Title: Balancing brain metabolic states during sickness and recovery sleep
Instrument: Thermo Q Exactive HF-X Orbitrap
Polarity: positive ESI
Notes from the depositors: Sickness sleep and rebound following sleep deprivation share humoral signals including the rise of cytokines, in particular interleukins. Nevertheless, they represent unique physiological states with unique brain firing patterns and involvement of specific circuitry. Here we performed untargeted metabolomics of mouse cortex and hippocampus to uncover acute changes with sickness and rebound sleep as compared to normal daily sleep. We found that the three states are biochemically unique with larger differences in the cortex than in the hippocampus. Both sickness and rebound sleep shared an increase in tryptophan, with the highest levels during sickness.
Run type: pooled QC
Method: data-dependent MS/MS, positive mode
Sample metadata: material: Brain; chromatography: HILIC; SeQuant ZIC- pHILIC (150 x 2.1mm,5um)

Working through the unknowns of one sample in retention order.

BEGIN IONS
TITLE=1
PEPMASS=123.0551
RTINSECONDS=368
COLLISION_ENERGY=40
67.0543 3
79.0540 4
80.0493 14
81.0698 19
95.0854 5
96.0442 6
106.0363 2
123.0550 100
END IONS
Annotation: Ion formula C6H7N2O+; adduct and structure open.

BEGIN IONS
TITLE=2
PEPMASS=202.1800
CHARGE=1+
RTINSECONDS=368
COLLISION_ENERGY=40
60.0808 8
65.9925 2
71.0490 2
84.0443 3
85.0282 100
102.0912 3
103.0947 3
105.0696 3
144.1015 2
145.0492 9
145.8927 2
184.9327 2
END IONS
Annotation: Best ion formula, uncertain: C11H24NO2+.
Peaks:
- 85.0282: C4H5O2+
- 60.0808: C3H10N+

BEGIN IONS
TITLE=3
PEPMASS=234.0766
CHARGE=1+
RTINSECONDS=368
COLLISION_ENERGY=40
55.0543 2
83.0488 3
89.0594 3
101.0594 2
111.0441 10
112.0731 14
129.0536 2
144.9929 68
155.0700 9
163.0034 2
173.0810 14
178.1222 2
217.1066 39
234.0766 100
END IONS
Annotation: C7H17NNaO4S+; most likely C7H17NO4S as [M+Na]+. No structure assigned. Class: Organic sulfonic acids and derivatives.
Possible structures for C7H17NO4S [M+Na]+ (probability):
- C[N+](C)(CCO)CCCS(=O)(=O)[O-] (0.35)
- none of these (0.65)
Peaks:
- 234.0766: C7H17NNaO4S+ precursor
- 144.9929: C3H6NaO3S+ (loss of C4H11NO)
- 112.0731: C4H11NNaO+
- 111.0441: C6H7O2+
- 83.0488: C5H7O+

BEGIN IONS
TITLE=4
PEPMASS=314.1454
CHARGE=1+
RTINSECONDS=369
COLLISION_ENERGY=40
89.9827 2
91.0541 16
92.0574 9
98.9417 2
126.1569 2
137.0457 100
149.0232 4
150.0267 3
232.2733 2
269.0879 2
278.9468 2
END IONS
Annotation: Best ion formula, uncertain: C19H21O4+. What was isolated is the M+1 isotope of that ion.

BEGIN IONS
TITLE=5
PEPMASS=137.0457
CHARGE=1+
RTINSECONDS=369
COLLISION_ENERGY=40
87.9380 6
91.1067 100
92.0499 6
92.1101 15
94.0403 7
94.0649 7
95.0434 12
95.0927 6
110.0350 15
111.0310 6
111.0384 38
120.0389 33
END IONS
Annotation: Best ion formula, uncertain: C5H5N4O+. Much of the strong signal is not assigned to this ion.

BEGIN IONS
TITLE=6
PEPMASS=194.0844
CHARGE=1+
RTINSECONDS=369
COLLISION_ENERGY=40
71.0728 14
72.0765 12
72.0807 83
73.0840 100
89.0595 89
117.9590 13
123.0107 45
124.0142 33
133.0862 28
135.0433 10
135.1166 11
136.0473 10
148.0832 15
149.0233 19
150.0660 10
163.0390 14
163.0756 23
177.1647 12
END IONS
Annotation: Best ion formula, uncertain: C7H16NO3S+.
Peaks:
- 133.0862: C6H13O3+ (loss of CH3NS)
- 123.0107: C3H7O3S+ (loss of C4H9N)
- 89.0595: C4H9O2+
- 72.0807: C4H10N+

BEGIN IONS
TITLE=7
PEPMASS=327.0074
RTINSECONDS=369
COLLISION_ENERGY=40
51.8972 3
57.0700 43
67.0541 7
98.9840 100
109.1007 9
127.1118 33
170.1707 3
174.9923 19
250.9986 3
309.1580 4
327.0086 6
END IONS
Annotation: Best ion formula, uncertain: C9H19Cl3O4P+. The spectrum may be mixed.
Peaks:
- 327.0086: C9H19Cl3O4P+ precursor
- 127.1118: C8H15O+
- 109.1007: C8H13+
- 67.0541: C5H7+
- 57.0700: C4H9+

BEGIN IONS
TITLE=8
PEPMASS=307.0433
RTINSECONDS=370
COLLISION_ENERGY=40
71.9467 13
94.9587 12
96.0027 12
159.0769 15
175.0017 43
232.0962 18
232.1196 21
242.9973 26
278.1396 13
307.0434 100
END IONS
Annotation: Best ion formula, uncertain: C10H12KN4O5+. This ion alone may not settle the call.
